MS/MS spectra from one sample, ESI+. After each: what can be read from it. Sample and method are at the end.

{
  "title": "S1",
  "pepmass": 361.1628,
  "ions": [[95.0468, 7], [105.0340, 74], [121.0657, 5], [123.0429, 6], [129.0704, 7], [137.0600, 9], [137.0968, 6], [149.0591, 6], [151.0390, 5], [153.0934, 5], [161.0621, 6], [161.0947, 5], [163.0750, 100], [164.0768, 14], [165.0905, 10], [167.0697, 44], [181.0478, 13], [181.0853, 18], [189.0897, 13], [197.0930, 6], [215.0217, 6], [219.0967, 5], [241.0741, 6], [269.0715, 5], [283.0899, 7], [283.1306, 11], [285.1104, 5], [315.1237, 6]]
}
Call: Best ion formula, uncertain: C20H25O6+. This ion alone may not settle the call. Retention 202 s.
Peaks:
  315.1237 C18H19O5+ (loss of C2H6O)
  285.1104 C17H17O4+ (loss of C3H8O2)
  283.1306 C18H19O3+ (loss of C2H6O3)
  189.0897 C12H13O2+ (loss of C8H12O4)
  181.0853 C10H13O3+ (loss of C10H12O3)
  181.0478 C9H9O4+ (loss of C11H16O2)
  167.0697 C9H11O3+ (loss of C11H14O3)
  165.0905 C10H13O2+ (loss of C10H12O4)
  163.0750 C10H11O2+ (loss of C10H14O4)
  161.0947 C11H13O+
  151.0390 C8H7O3+
  149.0591 C9H9O2+
  137.0968 C9H13O+
  137.0600 C8H9O2+
  129.0704 C10H9+
  123.0429 C7H7O2+
  121.0657 C8H9O+
  105.0340 C7H5O+

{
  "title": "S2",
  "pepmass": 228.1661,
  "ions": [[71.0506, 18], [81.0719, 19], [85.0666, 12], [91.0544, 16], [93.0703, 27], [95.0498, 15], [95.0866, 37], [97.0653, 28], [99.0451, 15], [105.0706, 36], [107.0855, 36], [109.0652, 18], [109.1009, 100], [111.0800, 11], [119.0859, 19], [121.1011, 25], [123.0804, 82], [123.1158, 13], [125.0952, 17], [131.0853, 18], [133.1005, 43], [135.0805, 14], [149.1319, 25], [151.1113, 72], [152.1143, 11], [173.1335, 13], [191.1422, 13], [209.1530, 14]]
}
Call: Ion C13H23O3+, likely [M+H]+ of C13H22O3; structure open. The selected precursor is its M+1 isotope peak. Retention 203 s.

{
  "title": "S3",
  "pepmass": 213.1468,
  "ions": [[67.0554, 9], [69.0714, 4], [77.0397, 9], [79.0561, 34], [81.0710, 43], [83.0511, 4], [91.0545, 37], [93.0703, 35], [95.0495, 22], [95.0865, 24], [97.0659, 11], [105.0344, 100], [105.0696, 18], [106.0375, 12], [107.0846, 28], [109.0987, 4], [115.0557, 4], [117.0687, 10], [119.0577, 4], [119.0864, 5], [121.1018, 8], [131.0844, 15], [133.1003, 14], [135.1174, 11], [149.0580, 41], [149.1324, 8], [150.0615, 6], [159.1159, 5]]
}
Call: Ion formula C12H21O3+; adduct and structure open. A better scan would help confirm this. Retention 281 s.
Peaks:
  159.1159 C12H15+ (loss of 3 H2O)
  149.1324 C11H17+ (loss of CH2O2 + H2O)
  135.1174 C10H15+ (loss of C2H6O3)
  133.1003 C10H13+ (loss of C2H8O3)
  131.0844 C10H11+ (loss of C2H10O3)
  121.1018 C9H13+ (loss of C3H8O3)
  119.0864 C9H11+ (loss of C3H10O3)
  117.0687 C9H9+ (loss of C3H12O3)
  115.0557 C9H7+ (loss of C3H14O3)
  107.0846 C8H11+ (loss of C4H10O3)
  105.0696 C8H9+ (loss of C4H12O3)
  105.0344 C7H5O+ (loss of C5H16O2)
  97.0659 C6H9O+ (loss of C6H12O2)
  95.0865 C7H11+ (loss of C5H10O3)
  95.0495 C6H7O+ (loss of C6H14O2)
  93.0703 C7H9+ (loss of C5H12O3)
  91.0545 C7H7+ (loss of C5H14O3)
  81.0710 C6H9+ (loss of C6H12O3)
  79.0561 C6H7+ (loss of C6H14O3)
  77.0397 C6H5+ (loss of C6H16O3)
  69.0714 C5H9+ (loss of C7H12O3)
  67.0554 C5H7+ (loss of C7H14O3)

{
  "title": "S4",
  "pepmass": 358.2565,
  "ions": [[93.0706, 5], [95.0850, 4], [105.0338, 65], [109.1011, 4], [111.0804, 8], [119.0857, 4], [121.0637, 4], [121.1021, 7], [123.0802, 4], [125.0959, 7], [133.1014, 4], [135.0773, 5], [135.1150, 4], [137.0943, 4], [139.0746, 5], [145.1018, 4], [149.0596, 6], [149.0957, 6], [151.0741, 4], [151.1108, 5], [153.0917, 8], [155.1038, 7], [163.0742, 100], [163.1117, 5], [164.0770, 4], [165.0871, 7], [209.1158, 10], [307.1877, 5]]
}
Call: Best ion formula, uncertain: C19H36NO5+. A better scan would help confirm this. Retention 262 s.
Peaks:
  163.1117 C11H15O+ (loss of C8H21NO4)
  163.0742 C10H11O2+ (loss of C9H25NO3)
  153.0917 C9H13O2+
  151.1108 C10H15O+
  151.0741 C9H11O2+
  149.0957 C10H13O+
  149.0596 C9H9O2+
  139.0746 C8H11O2+
  125.0959 C8H13O+
  123.0802 C8H11O+
  121.1021 C9H13+
  119.0857 C9H11+
  111.0804 C7H11O+
  105.0338 C7H5O+
  95.0850 C7H11+
  93.0706 C7H9+

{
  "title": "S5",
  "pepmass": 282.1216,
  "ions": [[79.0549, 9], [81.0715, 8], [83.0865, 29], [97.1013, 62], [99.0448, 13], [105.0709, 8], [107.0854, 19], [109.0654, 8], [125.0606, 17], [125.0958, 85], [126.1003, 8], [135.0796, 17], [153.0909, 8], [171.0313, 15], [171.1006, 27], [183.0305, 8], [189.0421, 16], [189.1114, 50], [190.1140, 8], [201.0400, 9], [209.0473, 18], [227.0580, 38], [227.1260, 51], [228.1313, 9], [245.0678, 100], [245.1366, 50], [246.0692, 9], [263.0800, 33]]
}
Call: By mass alone: 97.1013 C7H13+, 83.0865 C6H11+, 81.0715 C6H9+, 79.0549 C6H7+. Retention 207 s.

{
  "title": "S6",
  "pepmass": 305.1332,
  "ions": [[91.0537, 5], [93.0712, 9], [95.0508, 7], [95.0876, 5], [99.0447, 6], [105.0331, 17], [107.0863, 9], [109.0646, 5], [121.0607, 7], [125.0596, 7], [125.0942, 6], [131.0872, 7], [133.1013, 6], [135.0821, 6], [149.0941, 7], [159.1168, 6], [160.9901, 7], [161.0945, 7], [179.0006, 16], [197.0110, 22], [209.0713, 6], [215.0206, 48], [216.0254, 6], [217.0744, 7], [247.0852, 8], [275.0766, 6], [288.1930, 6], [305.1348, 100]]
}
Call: Best ion formula, uncertain: C15H22NaO5+. A better scan would help confirm this. Retention 231 s.

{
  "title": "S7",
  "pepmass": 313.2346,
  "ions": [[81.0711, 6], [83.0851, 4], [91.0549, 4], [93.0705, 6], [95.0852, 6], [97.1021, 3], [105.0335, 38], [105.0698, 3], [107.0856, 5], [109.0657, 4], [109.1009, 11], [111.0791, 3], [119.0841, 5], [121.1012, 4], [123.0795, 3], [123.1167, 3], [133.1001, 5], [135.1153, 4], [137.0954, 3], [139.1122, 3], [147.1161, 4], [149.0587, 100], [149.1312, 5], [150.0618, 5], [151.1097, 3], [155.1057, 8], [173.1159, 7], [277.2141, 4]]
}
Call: Ion C18H33O4+, likely [M+H]+ of C18H32O4; structure open. A better scan would help confirm this. Retention 283 s.
Peaks:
  173.1159 C9H17O3+ (loss of C9H16O)
  155.1057 C9H15O2+ (loss of C9H18O2)
  149.1312 C11H17+ (loss of C7H16O4)
  149.0587 C9H9O2+ (loss of C9H24O2)
  147.1161 C11H15+ (loss of C7H18O4)
  133.1001 C10H13+ (loss of C8H20O4)
  121.1012 C9H13+ (loss of C9H20O4)
  119.0841 C9H11+ (loss of C9H22O4)
  109.1009 C8H13+
  107.0856 C8H11+
  105.0335 C7H5O+
  95.0852 C7H11+
  93.0705 C7H9+
  81.0711 C6H9+

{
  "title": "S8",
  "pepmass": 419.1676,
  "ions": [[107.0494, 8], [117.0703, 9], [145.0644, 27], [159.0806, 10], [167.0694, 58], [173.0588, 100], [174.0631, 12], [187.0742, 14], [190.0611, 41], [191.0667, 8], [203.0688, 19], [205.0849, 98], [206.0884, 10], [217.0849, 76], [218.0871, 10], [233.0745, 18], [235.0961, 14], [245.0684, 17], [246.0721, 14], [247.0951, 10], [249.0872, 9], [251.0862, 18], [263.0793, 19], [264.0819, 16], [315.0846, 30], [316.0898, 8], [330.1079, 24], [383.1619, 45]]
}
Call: [M+H]+ of C22H26O8, probably syringaresinol, COc1cc(C2OCC3C(c4cc(OC)c(O)c(OC)c4)OCC23)cc(OC)c1O. Retention 212 s.
Chance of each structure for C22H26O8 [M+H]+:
  syringaresinol, COc1cc(C2OCC3C(c4cc(OC)c(O)c(OC)c4)OCC23)cc(OC)c1O 71%
  COc1cc(O)cc(OC)c1C1OCC2C(c3c(OC)cc(O)cc3OC)OCC12 5%
  other 24%
Peaks:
  315.0846 C17H15O6+ (loss of C5H12O2)
  263.0793 C10H15O8+ (loss of C12H12)
  247.0951 C14H15O4+ (loss of C8H12O4)
  245.0684 C10H13O7+ (loss of C12H14O)
  235.0961 C13H15O4+ (loss of C9H12O4)
  217.0849 C13H13O3+
  205.0849 C12H13O3+
  203.0688 C12H11O3+
  187.0742 C12H11O2+
  173.0588 C11H9O2+
  167.0694 C9H11O3+
  159.0806 C11H11O+
  145.0644 C10H9O+
  117.0703 C9H9+
  107.0494 C7H7O+

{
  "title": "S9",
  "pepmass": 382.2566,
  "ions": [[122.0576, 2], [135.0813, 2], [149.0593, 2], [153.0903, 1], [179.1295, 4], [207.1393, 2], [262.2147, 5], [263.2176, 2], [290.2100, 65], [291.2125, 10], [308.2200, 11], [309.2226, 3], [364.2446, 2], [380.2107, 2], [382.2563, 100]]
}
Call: Ion C21H36NO5+, likely [M+H]+ of C21H35NO5; structure open. Retention 245 s.
Peaks:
  382.2563 C21H36NO5+ precursor
  308.2200 C18H30NO3+ (loss of C3H6O2)
  290.2100 C18H28NO2+ (loss of C3H8O3)
  262.2147 C17H28NO+ (loss of C4H8O4)
  179.1295 C8H19O4+

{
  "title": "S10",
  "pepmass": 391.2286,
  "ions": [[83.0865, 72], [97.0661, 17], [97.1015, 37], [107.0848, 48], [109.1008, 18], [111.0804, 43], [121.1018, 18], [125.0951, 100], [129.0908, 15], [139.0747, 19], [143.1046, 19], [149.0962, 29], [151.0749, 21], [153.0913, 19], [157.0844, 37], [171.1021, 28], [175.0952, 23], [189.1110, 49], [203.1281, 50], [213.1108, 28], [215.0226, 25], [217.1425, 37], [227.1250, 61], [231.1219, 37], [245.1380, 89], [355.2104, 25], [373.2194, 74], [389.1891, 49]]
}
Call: Best ion formula, uncertain: C19H35O8+. Retention 267 s.
Peaks:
  373.2194 C19H33O7+ (loss of H2O)
  355.2104 C19H31O6+ (loss of 2 H2O)
  245.1380 C12H21O5+ (loss of C7H14O3)
  231.1219 C11H19O5+ (loss of C8H16O3)
  217.1425 C11H21O4+ (loss of C8H14O4)
  213.1108 C11H17O4+ (loss of C8H18O4)
  203.1281 C10H19O4+ (loss of C9H16O4)
  189.1110 C9H17O4+
  175.0952 C8H15O4+
  171.1021 C9H15O3+
  157.0844 C8H13O3+
  153.0913 C9H13O2+
  151.0749 C9H11O2+
  149.0962 C10H13O+
  139.0747 C8H11O2+
  129.0908 C7H13O2+
  125.0951 C8H13O+
  121.1018 C9H13+
  111.0804 C7H11O+
  109.1008 C8H13+
  107.0848 C8H11+
  97.1015 C7H13+
  97.0661 C6H9O+
  83.0865 C6H11+

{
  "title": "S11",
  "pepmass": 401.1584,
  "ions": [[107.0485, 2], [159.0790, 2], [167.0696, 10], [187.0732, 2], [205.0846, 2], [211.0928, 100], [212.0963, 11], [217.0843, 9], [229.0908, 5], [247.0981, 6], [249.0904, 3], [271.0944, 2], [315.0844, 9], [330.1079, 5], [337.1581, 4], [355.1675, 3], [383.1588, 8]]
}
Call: Best ion formula, uncertain: C22H25O7+. Some main peaks are unassigned, so the spectrum may be mixed. Retention 211 s.

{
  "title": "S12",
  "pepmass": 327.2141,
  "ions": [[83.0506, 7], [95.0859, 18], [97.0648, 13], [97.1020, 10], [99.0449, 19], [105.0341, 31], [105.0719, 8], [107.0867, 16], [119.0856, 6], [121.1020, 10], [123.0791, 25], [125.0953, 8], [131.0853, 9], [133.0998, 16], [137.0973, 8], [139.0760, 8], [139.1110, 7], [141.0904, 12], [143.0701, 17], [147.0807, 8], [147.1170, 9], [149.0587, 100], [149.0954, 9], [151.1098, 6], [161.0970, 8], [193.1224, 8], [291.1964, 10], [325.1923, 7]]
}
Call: Ion C18H31O5+, likely [M+H]+ of C18H30O5; structure open. Retention 286 s.
Peaks:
  291.1964 C18H27O3+ (loss of 2 H2O)
  193.1224 C12H17O2+ (loss of C6H14O3)
  161.0970 C11H13O+ (loss of C7H18O4)
  149.0954 C10H13O+ (loss of C8H18O4)
  149.0587 C9H9O2+ (loss of C9H22O3)
  147.1170 C11H15+ (loss of C7H16O5)
  147.0807 C10H11O+ (loss of C8H20O4)
  143.0701 C7H11O3+ (loss of C11H20O2)
  141.0904 C8H13O2+ (loss of C10H18O3)
  139.1110 C9H15O+ (loss of C9H16O4)
  139.0760 C8H11O2+ (loss of C10H20O3)
  137.0973 C9H13O+ (loss of C9H18O4)
  133.0998 C10H13+ (loss of C8H18O5)
  131.0853 C10H11+ (loss of C8H20O5)
  125.0953 C8H13O+
  123.0791 C8H11O+
  121.1020 C9H13+
  119.0856 C9H11+
  107.0867 C8H11+
  105.0341 C7H5O+
  99.0449 C5H7O2+
  97.1020 C7H13+
  97.0648 C6H9O+
  95.0859 C7H11+
  83.0506 C5H7O+

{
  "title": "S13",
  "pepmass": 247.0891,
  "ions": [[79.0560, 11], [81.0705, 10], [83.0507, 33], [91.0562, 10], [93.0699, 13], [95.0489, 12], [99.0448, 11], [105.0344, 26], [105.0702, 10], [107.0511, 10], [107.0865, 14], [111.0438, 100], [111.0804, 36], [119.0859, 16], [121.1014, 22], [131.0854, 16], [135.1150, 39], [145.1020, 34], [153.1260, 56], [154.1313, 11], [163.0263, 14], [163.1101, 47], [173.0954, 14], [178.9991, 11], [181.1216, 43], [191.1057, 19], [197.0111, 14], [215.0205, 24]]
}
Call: By mass alone: 107.0865 C8H11+, 81.0705 C6H9+, 79.0560 C6H7+. Retention 228 s.

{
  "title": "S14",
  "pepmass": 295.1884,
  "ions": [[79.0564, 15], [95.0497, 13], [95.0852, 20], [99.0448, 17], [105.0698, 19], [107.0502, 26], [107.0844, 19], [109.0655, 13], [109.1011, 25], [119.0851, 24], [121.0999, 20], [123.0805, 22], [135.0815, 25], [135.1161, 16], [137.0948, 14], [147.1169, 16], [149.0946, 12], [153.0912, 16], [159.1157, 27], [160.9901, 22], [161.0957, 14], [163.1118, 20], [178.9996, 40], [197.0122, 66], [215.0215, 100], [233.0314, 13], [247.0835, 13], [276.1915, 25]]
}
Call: Ion C17H27O4+, likely [M+H]+ of C17H26O4; structure open. A better scan would help confirm this. Retention 236 s.
Peaks:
  163.1118 C11H15O+ (loss of C6H12O3)
  161.0957 C11H13O+ (loss of C6H14O3)
  159.1157 C12H15+ (loss of C5H12O4)
  153.0912 C9H13O2+ (loss of C8H14O2)
  149.0946 C10H13O+ (loss of C7H14O3)
  147.1169 C11H15+ (loss of C6H12O4)
  137.0948 C9H13O+ (loss of C8H14O3)
  135.1161 C10H15+ (loss of C7H12O4)
  135.0815 C9H11O+ (loss of C8H16O3)
  123.0805 C8H11O+ (loss of C9H16O3)
  121.0999 C9H13+ (loss of C8H14O4)
  119.0851 C9H11+ (loss of C8H16O4)
  109.1011 C8H13+ (loss of C9H14O4)
  109.0655 C7H9O+ (loss of C10H18O3)
  107.0844 C8H11+ (loss of C9H16O4)
  107.0502 C7H7O+ (loss of C10H20O3)
  105.0698 C8H9+ (loss of C9H18O4)
  99.0448 C5H7O2+ (loss of C12H20O2)
  95.0852 C7H11+
  95.0497 C6H7O+

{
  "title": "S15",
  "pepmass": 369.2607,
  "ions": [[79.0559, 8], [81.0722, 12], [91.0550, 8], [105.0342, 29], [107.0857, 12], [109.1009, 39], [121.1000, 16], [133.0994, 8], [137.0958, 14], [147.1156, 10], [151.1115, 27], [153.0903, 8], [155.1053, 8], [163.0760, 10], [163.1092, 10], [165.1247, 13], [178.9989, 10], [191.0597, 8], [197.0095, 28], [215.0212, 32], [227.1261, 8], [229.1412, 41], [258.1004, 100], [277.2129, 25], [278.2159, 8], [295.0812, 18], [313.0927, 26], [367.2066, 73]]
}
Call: Best ion formula, uncertain: C21H37O5+. A better scan would help confirm this. Some main peaks are unassigned, so the spectrum may be mixed. Retention 271 s.

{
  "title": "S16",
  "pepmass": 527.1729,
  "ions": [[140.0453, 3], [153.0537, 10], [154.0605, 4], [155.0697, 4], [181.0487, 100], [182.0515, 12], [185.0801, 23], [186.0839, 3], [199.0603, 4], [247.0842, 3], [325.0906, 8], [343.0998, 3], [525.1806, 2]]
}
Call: [M+H]+ of C24H30O13; a weak lead is COc1cc(C(=O)OCC2OC(Oc3cc(OC)c(OC)c(OC)c3)C(O)C(O)C2O)cc(OC)c1O or something close to it. Retention 226 s.
Chance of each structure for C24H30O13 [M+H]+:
  COc1cc(C(=O)OCC2OC(Oc3cc(OC)c(OC)c(OC)c3)C(O)C(O)C2O)cc(OC)c1O 12%
  COc1cc(OC)c(OC2OC(COC(=O)c3cc(OC)c(O)c(OC)c3)C(O)C(O)C2O)c(OC)c1 (in silico) 4%
  other 84%
Peaks:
  325.0906 C15H17O8+
  199.0603 C9H11O5+
  185.0801 C9H13O4+
  181.0487 C9H9O4+
  153.0537 C8H9O3+

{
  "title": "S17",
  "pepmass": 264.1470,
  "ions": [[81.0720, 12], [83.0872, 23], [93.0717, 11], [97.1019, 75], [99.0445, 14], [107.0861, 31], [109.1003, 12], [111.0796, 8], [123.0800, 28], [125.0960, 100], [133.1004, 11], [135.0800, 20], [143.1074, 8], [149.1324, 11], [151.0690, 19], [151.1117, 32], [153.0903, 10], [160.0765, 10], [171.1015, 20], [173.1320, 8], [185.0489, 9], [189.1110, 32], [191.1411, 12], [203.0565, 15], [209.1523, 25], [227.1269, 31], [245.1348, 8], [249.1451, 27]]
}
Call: Candidate ion formulas, none certain: C11H22NO6+ 0.32. By mass alone: 107.0861 C8H11+, 97.1019 C7H13+, 93.0717 C7H9+, 83.0872 C6H11+. Retention 204 s.

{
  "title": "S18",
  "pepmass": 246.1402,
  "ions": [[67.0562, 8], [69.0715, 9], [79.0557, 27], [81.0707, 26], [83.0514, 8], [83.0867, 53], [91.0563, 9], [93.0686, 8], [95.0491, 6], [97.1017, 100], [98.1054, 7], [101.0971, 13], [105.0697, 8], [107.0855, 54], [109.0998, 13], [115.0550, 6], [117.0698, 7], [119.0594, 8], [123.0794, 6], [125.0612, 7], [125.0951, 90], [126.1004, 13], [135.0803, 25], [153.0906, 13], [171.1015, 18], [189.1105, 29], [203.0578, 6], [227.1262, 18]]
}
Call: By mass alone: 97.1017 C7H13+, 83.0867 C6H11+, 81.0707 C6H9+, 79.0557 C6H7+, 69.0715 C5H9+. Retention 206 s.

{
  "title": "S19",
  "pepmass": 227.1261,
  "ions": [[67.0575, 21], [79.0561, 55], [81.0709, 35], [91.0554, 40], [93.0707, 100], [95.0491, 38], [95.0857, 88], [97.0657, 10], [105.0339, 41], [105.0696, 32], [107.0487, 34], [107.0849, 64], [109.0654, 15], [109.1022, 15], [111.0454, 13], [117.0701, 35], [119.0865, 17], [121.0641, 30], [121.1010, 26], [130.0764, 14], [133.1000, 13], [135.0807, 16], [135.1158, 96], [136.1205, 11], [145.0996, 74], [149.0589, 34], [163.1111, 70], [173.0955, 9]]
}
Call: Ion formula C12H19O4+; adduct and structure open. A better scan would help confirm this. Retention 250 s.
Peaks:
  173.0955 C12H13O+ (loss of 3 H2O)
  163.1111 C11H15O+ (loss of CH2O2 + H2O)
  149.0589 C9H9O2+ (loss of C3H10O2)
  145.0996 C11H13+ (loss of CH6O4)
  135.1158 C10H15+ (loss of C2H4O4)
  135.0807 C9H11O+ (loss of C3H8O3)
  133.1000 C10H13+ (loss of C2H6O4)
  121.1010 C9H13+ (loss of C3H6O4)
  121.0641 C8H9O+ (loss of C4H10O3)
  119.0865 C9H11+ (loss of C3H8O4)
  117.0701 C9H9+ (loss of C3H10O4)
  111.0454 C6H7O2+ (loss of C6H12O2)
  109.1022 C8H13+ (loss of C4H6O4)
  109.0654 C7H9O+ (loss of C5H10O3)
  107.0849 C8H11+ (loss of C4H8O4)
  107.0487 C7H7O+ (loss of C5H12O3)
  105.0696 C8H9+ (loss of C4H10O4)
  105.0339 C7H5O+ (loss of C5H14O3)
  97.0657 C6H9O+ (loss of C6H10O3)
  95.0857 C7H11+ (loss of C5H8O4)
  95.0491 C6H7O+ (loss of C6H12O3)
  93.0707 C7H9+ (loss of C5H10O4)
  91.0554 C7H7+ (loss of C5H12O4)
  81.0709 C6H9+ (loss of C6H10O4)
  79.0561 C6H7+ (loss of C6H12O4)

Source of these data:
Sample origin: Homo sapiens
MS platform: maXis
Preparation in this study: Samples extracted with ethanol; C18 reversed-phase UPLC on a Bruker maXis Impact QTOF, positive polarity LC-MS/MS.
Material: oral cavity swab
Clinical group: healthy late preterm infant
Method: C18 RP-UPLC maXis Impact positive mode
